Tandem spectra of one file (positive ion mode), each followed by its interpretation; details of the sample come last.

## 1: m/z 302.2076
• 75.0537	458
• 86.0959	4443 <C5H12N+>
• 87.0998	403
• 132.1030	1461
• 133.1063	240
• 143.1174	10000 <C7H15N2O+>
• 144.1214	670
• 171.1123	2183 <C8H15N2O2+>
• 189.1203	559
Annotation?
Tentatively Gly-Leu-Ile, CCC(C)C(NC(=O)C(CC(C)C)NC(=O)CN)C(=O)O or a related isomer (C14H27N3O4, [M+H]+). Confidence 0.50. Eluted at 2.4 min.
Structure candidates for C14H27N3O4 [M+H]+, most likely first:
  Gly-Ile-Ile, CCC(C)C(NC(=O)C(NC(=O)CN)C(C)CC)C(=O)O: 0.17
  Gly-Leu-Ile, CCC(C)C(NC(=O)C(CC(C)C)NC(=O)CN)C(=O)O: 0.05
  Gly-Ile-Leu, CCC(C)C(NC(=O)CN)C(=O)NC(CC(C)C)C(=O)O: 0.04
  other: 0.74

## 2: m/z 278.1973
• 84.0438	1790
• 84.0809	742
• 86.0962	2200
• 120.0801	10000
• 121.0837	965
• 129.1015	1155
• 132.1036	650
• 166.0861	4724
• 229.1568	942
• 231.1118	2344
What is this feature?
By mass alone: 86.0962 C5H12N+, 84.0809 C5H10N+. Often a marker: 86.0962 (leucine or isoleucine immonium); isomers are possible. Candidate ion formulas, none certain: C13H28NO5+ (score 0.12, explains 42%). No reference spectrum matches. Eluted at 2.4 min.

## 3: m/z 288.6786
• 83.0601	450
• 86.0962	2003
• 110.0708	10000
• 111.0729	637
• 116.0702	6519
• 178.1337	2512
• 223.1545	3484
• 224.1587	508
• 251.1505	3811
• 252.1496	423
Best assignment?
By mass alone: 86.0962 C5H12N+. Often a marker: 86.0962 (leucine or isoleucine immonium); isomers are possible. Formula: undetermined. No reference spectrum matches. Eluted at 2.5 min.

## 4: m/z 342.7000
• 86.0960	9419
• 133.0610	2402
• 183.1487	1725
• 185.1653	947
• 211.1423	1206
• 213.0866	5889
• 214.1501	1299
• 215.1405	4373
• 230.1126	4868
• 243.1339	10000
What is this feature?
By mass alone: 86.0960 C5H12N+. Often a marker: 86.0960 (leucine or isoleucine immonium); isomers are possible. Formula: undetermined. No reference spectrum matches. Eluted at 2.5 min.

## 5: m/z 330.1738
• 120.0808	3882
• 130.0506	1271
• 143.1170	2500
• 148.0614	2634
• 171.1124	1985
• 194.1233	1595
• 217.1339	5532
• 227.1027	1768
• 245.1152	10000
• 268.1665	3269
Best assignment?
By mass alone: 120.0808 C8H10N+. Often a marker: 120.0808 (phenylalanine immonium); isomers are possible. Formula: undetermined. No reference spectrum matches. Eluted at 2.5 min.

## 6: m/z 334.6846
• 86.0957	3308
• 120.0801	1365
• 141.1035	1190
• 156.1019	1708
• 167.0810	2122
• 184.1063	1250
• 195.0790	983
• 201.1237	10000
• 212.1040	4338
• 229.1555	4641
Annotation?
By mass alone: 120.0801 C8H10N+, 86.0957 C5H12N+. Often a marker: 86.0957 (leucine or isoleucine immonium); isomers are possible. Formula: undetermined. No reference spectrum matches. Eluted at 2.5 min.

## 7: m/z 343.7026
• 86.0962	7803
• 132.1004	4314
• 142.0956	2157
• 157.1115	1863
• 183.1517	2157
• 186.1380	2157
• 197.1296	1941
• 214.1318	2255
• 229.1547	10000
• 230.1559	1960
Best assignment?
By mass alone: 86.0962 C5H12N+. Often a marker: 86.0962 (leucine or isoleucine immonium); isomers are possible. Formula: undetermined. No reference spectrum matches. Eluted at 2.6 min.

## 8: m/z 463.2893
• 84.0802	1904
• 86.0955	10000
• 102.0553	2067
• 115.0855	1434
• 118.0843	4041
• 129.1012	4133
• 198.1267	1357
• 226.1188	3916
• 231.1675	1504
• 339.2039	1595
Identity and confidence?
By mass alone: 115.0855 C5H11N2O+, 102.0553 C4H8NO2+, 86.0955 C5H12N+, 84.0802 C5H10N+. Often a marker: 86.0955 (leucine or isoleucine immonium), 84.0802 (lysine or pipecolate immonium); isomers are possible. Formula: undetermined. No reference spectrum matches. Eluted at 2.6 min.

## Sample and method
Study organism: Homo sapiens
Instrument: maXis
Method: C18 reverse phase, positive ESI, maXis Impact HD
Medium: brain heart infusion broth
Setting: aerobic
Strain: Streptococcus downei F0415
Material: culture supernatant
Extract: SPE, 100% methanol elution
Project: HMP cultures full set
Repository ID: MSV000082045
